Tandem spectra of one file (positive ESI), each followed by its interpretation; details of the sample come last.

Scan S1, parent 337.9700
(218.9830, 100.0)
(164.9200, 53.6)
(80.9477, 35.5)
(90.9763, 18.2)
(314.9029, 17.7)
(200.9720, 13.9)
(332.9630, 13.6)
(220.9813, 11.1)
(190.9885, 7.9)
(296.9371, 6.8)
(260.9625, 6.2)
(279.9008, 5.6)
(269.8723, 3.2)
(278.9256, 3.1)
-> Reads as inorganic or metal-containing ion. Elutes at 35 s.

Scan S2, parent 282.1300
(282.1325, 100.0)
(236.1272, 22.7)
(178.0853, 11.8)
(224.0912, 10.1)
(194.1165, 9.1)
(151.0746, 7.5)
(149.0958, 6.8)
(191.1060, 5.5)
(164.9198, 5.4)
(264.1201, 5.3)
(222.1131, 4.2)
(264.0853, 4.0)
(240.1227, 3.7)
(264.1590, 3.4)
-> Tentative composition C14H20NO5+. Elutes at 47 s.
Peak formulas, by exact mass: 282.1325 precursor; 240.1227 C12H18NO4+ loss of C2H2O; 236.1272 C13H18NO3+ loss of CH2O2; 224.0912 C11H14NO4+ loss of C3H6O; 194.1165 C11H16NO2+ loss of C3H4O3; 191.1060 C12H15O2+ loss of C2H5NO3; 178.0853 C10H12NO2+ loss of C4H8O3; 151.0746 C9H11O2+ loss of C5H9NO3; 149.0958 C10H13O+ loss of C4H7NO4

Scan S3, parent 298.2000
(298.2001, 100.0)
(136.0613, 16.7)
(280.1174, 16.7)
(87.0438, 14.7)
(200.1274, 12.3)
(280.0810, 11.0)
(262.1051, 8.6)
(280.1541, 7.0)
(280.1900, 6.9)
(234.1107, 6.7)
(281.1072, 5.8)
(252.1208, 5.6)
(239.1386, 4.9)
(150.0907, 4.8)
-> Tentative composition C16H28NO4+. This ion alone may not settle the call. Elutes at 154 s.

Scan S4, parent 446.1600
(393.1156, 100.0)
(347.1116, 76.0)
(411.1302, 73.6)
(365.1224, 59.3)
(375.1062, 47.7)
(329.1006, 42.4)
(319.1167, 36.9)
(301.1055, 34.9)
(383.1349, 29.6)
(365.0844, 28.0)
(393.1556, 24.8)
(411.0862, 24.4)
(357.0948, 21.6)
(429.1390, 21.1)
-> No formula scored well. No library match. Elutes at 158 s.

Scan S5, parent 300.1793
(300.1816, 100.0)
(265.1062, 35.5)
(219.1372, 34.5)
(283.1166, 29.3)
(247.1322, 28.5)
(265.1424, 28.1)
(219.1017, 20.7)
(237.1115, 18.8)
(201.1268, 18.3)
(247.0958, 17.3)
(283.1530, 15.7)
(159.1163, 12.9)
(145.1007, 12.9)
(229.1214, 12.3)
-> Neutral losses: NH3 to 283.1530, H2O + NH3 to 265.1424. Small ions: 159.1163 C12H15+. No formula scored well. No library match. Elutes at 240 s.

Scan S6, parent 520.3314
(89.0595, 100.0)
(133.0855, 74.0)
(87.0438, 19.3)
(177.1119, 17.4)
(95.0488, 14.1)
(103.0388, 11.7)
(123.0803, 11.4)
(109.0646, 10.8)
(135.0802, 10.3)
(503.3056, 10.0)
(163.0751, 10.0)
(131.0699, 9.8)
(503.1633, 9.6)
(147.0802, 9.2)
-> [M+NH4]+ of C22H46O12, probably undecaethylene glycol, OCCOCCOCCOCCOCCOCCOCCOCCOCCOCCOCCO. Elutes at 256 s.
Peak formulas, by exact mass: 503.3056 C22H47O12+ loss of NH3; 177.1119 C8H17O4+; 163.0751 C10H11O2+; 147.0802 C10H11O+; 135.0802 C9H11O+; 131.0699 C6H11O3+; 123.0803 C8H11O+; 109.0646 C7H9O+; 103.0388 C4H7O3+; 95.0488 C6H7O+; 89.0595 C4H9O2+; 87.0438 C4H7O2+
Candidates for C22H46O12 [M+NH4]+, with the chance of each: undecaethylene glycol, OCCOCCOCCOCCOCCOCCOCCOCCOCCOCCOCCO: 0.83; something else: 0.17

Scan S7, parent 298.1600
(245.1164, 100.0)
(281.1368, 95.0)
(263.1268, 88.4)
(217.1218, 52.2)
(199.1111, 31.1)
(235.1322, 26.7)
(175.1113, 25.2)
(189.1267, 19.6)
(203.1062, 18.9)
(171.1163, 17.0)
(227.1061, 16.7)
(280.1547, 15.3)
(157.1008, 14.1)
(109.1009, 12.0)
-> Small ions: 171.1163 C13H15+, 157.1008 C12H13+, 109.1009 C8H13+. No formula scored well. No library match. Elutes at 309 s.

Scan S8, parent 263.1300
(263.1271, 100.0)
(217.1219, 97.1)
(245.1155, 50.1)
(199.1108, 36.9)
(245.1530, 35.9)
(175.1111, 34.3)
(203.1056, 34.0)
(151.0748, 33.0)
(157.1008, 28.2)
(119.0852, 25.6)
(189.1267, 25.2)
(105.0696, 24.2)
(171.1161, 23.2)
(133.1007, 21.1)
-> Tentative composition C15H19O4+. Elutes at 378 s.
Peak formulas, by exact mass: 263.1271 precursor; 217.1219 C14H17O2+ loss of CH2O2; 203.1056 C13H15O2+ loss of C2H4O2; 199.1108 C14H15O+ loss of CH2O2 + H2O; 189.1267 C13H17O+ loss of C2H2O3; 175.1111 C12H15O+ loss of C3H4O3; 171.1161 C13H15+ loss of C2H4O4; 157.1008 C12H13+ loss of C3H6O4; 151.0748 C9H11O2+ loss of C6H8O2; 119.0852 C9H11+ loss of C6H8O4; 105.0696 C8H9+ loss of C7H10O4

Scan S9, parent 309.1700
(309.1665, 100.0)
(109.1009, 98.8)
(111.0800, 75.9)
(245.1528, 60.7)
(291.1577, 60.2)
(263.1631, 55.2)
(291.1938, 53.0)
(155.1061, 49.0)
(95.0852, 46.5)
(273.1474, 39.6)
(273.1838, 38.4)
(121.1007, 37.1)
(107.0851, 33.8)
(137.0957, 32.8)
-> Neutral losses: CH2O2 + H2O to 245.1528. Candidate ion formulas, none certain: C17H25O5+ (score 0.81, explains 90%). Under C17H25O5+: fragments: 291.1577 C17H23O4+, 273.1474 C17H21O3+, 263.1631 C16H23O3+, 245.1528 C16H21O2+, 155.1061 C9H15O2+, 137.0957 C9H13O+, 111.0800 C7H11O+, 109.1009 C8H13+, 107.0851 C8H11+, 95.0852 C7H11+. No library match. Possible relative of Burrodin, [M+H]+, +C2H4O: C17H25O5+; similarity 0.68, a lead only. Elutes at 393 s.

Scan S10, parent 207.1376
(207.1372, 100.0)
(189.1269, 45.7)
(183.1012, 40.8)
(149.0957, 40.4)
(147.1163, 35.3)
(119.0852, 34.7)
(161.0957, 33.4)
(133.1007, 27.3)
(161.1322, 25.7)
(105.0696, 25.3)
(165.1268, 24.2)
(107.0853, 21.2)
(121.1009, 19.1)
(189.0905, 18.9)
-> Likely formula C13H18O2 ([M+H]+, ion C13H19O2+). Elutes at 402 s.
Peak formulas, by exact mass: 207.1372 precursor; 189.1269 C13H17O+ loss of H2O; 165.1268 C11H17O+ loss of C2H2O; 161.1322 C12H17+ loss of CH2O2; 161.0957 C11H13O+ loss of C2H6O; 149.0957 C10H13O+ loss of C3H6O; 147.1163 C11H15+ loss of C2H4O2; 119.0852 C9H11+ loss of C4H8O2; 107.0853 C8H11+ loss of C5H8O2; 105.0696 C8H9+ loss of C5H10O2
Candidates for C13H18O2 [M+H]+, with the chance of each: 4-Oxo-b-ionone, CC(=O)C=CC1=C(C)C(=O)CCC1(C)C: 0.07; CC1=CCC2(O1)C(C)=CC(=O)CC2(C)C: 0.06; 3,5,5-trimethyl-4-[(E)-3-oxobut-1-enyl]cyclohex-3-en-1-one, CC(=O)C=CC1=C(C)CC(=O)CC1(C)C: 0.05; something else: 0.82

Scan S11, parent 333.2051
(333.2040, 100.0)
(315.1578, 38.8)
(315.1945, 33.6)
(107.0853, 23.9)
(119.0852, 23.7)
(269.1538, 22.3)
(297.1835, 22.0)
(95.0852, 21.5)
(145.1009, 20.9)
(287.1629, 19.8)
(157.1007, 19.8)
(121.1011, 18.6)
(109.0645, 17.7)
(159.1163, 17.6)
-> Ion formula C20H29O4+; adduct and structure open. Elutes at 449 s.
Peak formulas, by exact mass: 333.2040 precursor; 315.1945 C20H27O3+ loss of H2O; 297.1835 C20H25O2+ loss of 2 H2O; 287.1629 C18H23O3+ loss of C2H6O; 269.1538 C18H21O2+ loss of C2H8O2; 159.1163 C12H15+ loss of C8H14O4; 157.1007 C12H13+ loss of C8H16O4; 119.0852 C9H11+; 109.0645 C7H9O+; 107.0853 C8H11+; 95.0852 C7H11+

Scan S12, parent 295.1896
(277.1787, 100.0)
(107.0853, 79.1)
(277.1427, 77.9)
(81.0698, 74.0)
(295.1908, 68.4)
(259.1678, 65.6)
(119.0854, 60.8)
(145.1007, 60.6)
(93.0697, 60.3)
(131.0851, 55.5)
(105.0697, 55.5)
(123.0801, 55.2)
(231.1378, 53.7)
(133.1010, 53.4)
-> Likely formula C17H26O4 ([M+H]+, ion C17H27O4+). Elutes at 455 s.
Peak formulas, by exact mass: 295.1908 precursor; 277.1787 C17H25O3+ loss of H2O; 259.1678 C17H23O2+ loss of 2 H2O; 231.1378 C15H19O2+ loss of C2H8O2; 131.0851 C10H11+ loss of C7H16O4; 123.0801 C8H11O+ loss of C9H16O3; 119.0854 C9H11+ loss of C8H16O4; 107.0853 C8H11+ loss of C9H16O4; 105.0697 C8H9+ loss of C9H18O4; 93.0697 C7H9+; 81.0698 C6H9+

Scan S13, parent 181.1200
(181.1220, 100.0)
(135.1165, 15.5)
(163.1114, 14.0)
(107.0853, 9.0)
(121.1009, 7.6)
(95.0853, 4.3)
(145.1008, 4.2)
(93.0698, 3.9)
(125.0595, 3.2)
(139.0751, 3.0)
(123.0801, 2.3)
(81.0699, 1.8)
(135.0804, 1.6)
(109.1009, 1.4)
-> Small ions: 163.1114 C11H15O+, 135.1165 C10H15+, 135.0804 C9H11O+, 123.0801 C8H11O+, 109.1009 C8H13+, 107.0853 C8H11+. No formula scored well. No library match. Elutes at 465 s.

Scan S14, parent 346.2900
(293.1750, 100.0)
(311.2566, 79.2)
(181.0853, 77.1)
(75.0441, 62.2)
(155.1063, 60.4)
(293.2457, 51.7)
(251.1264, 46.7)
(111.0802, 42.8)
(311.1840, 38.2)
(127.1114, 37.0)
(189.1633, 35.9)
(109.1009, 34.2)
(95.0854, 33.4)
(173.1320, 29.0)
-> Small ions: 127.1114 C8H15O+, 111.0802 C7H11O+, 109.1009 C8H13+, 95.0854 C7H11+, 75.0441 C3H7O2+. No formula scored well. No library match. Elutes at 470 s.

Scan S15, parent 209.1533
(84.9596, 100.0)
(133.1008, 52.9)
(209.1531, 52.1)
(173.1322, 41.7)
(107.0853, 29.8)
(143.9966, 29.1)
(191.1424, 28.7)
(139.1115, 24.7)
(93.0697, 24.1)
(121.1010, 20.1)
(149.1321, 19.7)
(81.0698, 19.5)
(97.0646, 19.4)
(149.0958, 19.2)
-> Ion formula C13H21O2+; adduct and structure open. Elutes at 487 s.
Peak formulas, by exact mass: 209.1531 precursor; 191.1424 C13H19O+ loss of H2O; 173.1322 C13H17+ loss of 2 H2O; 149.1321 C11H17+ loss of C2H4O2; 149.0958 C10H13O+ loss of C3H8O; 139.1115 C9H15O+ loss of C4H6O; 107.0853 C8H11+ loss of C5H10O2; 97.0646 C6H9O+ loss of C7H12O; 93.0697 C7H9+ loss of C6H12O2; 81.0698 C6H9+ loss of C7H12O2

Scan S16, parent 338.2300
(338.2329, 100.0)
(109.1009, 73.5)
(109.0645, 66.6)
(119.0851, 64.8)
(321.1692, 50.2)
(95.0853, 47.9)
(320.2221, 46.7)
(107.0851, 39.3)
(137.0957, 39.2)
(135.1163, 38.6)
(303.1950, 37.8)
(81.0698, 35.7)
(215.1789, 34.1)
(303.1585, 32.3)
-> Small ions: 137.0957 C9H13O+, 135.1163 C10H15+, 119.0851 C9H11+, 109.1009 C8H13+, 109.0645 C7H9O+, 107.0851 C8H11+, 95.0853 C7H11+, 81.0698 C6H9+. No formula scored well. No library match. Elutes at 510 s.

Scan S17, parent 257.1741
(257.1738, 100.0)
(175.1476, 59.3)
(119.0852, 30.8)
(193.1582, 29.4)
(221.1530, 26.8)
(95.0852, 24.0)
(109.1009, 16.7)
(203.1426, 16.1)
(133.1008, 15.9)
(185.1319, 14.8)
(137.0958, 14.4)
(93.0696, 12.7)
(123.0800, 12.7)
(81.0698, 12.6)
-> Tentatively the lipid FA 14:2;O2 (C14H24O4, [M+H]+). Elutes at 514 s.
Peak formulas, by exact mass: 257.1738 precursor; 221.1530 C14H21O2+ loss of 2 H2O; 203.1426 C14H19O+ loss of 3 H2O; 193.1582 C13H21O+ loss of CH2O2 + H2O; 185.1319 C14H17+ loss of H8O4; 175.1476 C13H19+ loss of CH6O4; 137.0958 C9H13O+ loss of C5H12O3; 123.0800 C8H11O+ loss of C6H14O3; 119.0852 C9H11+ loss of C5H14O4; 109.1009 C8H13+ loss of C6H12O4; 95.0852 C7H11+ loss of C7H14O4; 93.0696 C7H9+ loss of C7H16O4; 81.0698 C6H9+ loss of C8H16O4

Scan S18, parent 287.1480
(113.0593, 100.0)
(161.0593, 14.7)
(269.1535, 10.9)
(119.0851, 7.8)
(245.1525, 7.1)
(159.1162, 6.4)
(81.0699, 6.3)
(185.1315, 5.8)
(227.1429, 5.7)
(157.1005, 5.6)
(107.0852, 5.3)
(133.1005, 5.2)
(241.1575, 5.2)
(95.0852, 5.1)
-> Likely formula C14H22O6 ([M+H]+, ion C14H23O6+). Elutes at 517 s.
Peak formulas, by exact mass: 159.1162 C12H15+ loss of C2H8O6; 157.1005 C12H13+ loss of C2H10O6; 119.0851 C9H11+ loss of C5H12O6; 113.0593 C6H9O2+ loss of C8H14O4; 107.0852 C8H11+ loss of C6H12O6; 95.0852 C7H11+ loss of C7H12O6; 81.0699 C6H9+
Candidates for C14H22O6 [M+H]+, with the chance of each: C=C(C)C(=O)OCCOCCOCCOC(=O)C(=C)C: 0.27; something else: 0.73

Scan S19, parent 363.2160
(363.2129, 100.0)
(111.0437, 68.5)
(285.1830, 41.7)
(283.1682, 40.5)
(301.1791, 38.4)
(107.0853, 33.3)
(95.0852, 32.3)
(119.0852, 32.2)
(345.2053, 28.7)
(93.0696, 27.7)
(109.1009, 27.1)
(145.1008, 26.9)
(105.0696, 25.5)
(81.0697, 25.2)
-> Neutral losses: H2O to 345.2053. Small ions: 119.0852 C9H11+, 111.0437 C6H7O2+, 109.1009 C8H13+, 107.0853 C8H11+, 105.0696 C8H9+, 95.0852 C7H11+, 93.0696 C7H9+, 81.0697 C6H9+. No formula scored well. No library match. Elutes at 524 s.

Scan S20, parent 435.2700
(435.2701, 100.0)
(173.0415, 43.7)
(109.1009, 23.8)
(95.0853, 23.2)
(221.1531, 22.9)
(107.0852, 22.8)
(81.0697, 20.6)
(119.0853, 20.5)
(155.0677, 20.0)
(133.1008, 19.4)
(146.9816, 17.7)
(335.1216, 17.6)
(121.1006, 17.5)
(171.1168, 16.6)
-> Tentative composition C23H40NaO6+. Elutes at 563 s.
Peak formulas, by exact mass: 435.2701 precursor; 221.1531 C14H21O2+; 173.0415 C5H10NaO5+; 171.1168 C13H15+; 155.0677 C6H12NaO3+; 119.0853 C9H11+; 109.1009 C8H13+; 107.0852 C8H11+; 95.0853 C7H11+; 81.0697 C6H9+
Candidates for C23H40O6 [M+Na]+, with the chance of each: CC(=O)CCC1C(C)(OC2OCC(O)C(O)C2O)CCC2C(C)(C)CCCC21C: 0.40; something else: 0.60

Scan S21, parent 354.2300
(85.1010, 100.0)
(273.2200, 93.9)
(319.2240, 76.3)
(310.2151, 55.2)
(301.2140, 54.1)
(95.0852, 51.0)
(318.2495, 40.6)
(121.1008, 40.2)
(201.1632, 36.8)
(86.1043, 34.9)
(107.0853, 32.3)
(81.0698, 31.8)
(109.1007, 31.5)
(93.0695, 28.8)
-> Small ions: 109.1007 C8H13+, 107.0853 C8H11+, 95.0852 C7H11+, 93.0695 C7H9+, 85.1010 C6H13+, 81.0698 C6H9+. No formula scored well. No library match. Elutes at 585 s.

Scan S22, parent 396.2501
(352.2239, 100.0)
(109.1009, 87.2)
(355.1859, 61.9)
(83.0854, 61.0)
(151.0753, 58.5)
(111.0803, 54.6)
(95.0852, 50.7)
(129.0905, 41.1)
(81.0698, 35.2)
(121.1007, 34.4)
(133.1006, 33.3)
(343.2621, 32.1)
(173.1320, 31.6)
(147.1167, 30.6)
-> Small ions: 173.1320 C13H17+, 151.0753 C9H11O2+, 147.1167 C11H15+, 129.0905 C7H13O2+, 111.0803 C7H11O+, 109.1009 C8H13+, 95.0852 C7H11+, 83.0854 C6H11+, 81.0698 C6H9+. No formula scored well. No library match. Elutes at 604 s.

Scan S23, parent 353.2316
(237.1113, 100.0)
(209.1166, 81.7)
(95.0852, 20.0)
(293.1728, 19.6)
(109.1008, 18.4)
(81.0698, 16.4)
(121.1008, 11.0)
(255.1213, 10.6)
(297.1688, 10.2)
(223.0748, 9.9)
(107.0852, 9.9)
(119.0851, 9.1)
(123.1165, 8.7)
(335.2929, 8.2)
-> Likely formula C20H32O5 ([M+H]+, ion C20H33O5+). Elutes at 631 s.
Peak formulas, by exact mass: 297.1688 C16H25O5+ loss of C4H8; 255.1213 C13H19O5+ loss of C7H14; 237.1113 C13H17O4+ loss of C7H16O; 209.1166 C12H17O3+ loss of C8H16O2; 123.1165 C9H15+; 119.0851 C9H11+; 109.1008 C8H13+; 107.0852 C8H11+; 95.0852 C7H11+; 81.0698 C6H9+

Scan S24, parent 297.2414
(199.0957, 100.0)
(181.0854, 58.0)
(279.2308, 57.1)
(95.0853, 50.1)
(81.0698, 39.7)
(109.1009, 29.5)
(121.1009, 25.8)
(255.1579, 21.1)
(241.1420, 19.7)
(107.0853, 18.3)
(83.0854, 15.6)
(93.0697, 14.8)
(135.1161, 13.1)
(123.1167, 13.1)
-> Ion formula C18H33O3+; adduct and structure open. Elutes at 631 s.
Peak formulas, by exact mass: 279.2308 C18H31O2+ loss of H2O; 135.1161 C10H15+ loss of C8H18O3; 123.1167 C9H15+ loss of C9H18O3; 109.1009 C8H13+ loss of C10H20O3; 107.0853 C8H11+ loss of C10H22O3; 95.0853 C7H11+; 93.0697 C7H9+; 83.0854 C6H11+; 81.0698 C6H9+

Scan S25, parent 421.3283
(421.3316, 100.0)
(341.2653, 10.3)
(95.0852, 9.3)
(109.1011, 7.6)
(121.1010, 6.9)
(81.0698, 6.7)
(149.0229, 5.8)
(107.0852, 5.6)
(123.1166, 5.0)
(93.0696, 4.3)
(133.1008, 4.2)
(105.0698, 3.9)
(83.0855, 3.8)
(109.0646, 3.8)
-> Small ions: 123.1166 C9H15+, 109.1011 C8H13+, 109.0646 C7H9O+, 107.0852 C8H11+, 105.0698 C8H9+, 95.0852 C7H11+, 93.0696 C7H9+, 83.0855 C6H11+, 81.0698 C6H9+. Candidate ion formulas, none certain: C24H46NaO4+ (score 0.19, explains 100%). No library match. Elutes at 645 s.

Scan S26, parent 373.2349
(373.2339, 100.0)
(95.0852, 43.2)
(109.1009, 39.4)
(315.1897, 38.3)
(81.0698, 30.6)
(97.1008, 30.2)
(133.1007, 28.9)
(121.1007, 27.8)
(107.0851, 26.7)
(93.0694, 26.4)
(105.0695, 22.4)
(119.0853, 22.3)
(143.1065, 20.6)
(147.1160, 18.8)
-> Small ions: 147.1160 C11H15+, 143.1065 C8H15O2+, 119.0853 C9H11+, 109.1009 C8H13+, 107.0851 C8H11+, 105.0695 C8H9+, 97.1008 C7H13+, 95.0852 C7H11+, 93.0694 C7H9+, 81.0698 C6H9+. No formula scored well. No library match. Elutes at 646 s.

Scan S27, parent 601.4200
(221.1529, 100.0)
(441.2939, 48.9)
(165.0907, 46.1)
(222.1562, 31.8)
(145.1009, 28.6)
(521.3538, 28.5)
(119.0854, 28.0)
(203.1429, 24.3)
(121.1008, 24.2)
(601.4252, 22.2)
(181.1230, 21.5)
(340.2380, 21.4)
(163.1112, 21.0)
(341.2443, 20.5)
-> Small ions: 165.0907 C10H13O2+, 163.1112 C11H15O+, 119.0854 C9H11+. Candidate ion formulas, none certain: C35H57N2O6+ (score 0.47, explains 86%). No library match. Elutes at 686 s.

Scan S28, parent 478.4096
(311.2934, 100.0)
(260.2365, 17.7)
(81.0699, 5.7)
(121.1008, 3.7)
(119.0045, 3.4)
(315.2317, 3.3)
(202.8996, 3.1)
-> Likely formula C26H52O6 ([M+NH4]+, ion C26H56NO6+). Some main peaks are unassigned, so the spectrum may be mixed. Elutes at 716 s.

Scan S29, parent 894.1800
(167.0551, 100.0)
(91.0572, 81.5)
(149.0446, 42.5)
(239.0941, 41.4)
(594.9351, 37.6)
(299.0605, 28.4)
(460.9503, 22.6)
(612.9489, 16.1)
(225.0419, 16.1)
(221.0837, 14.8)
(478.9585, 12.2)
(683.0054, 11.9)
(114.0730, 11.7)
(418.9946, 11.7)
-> Reads as siloxane background ion. Elutes at 744 s.
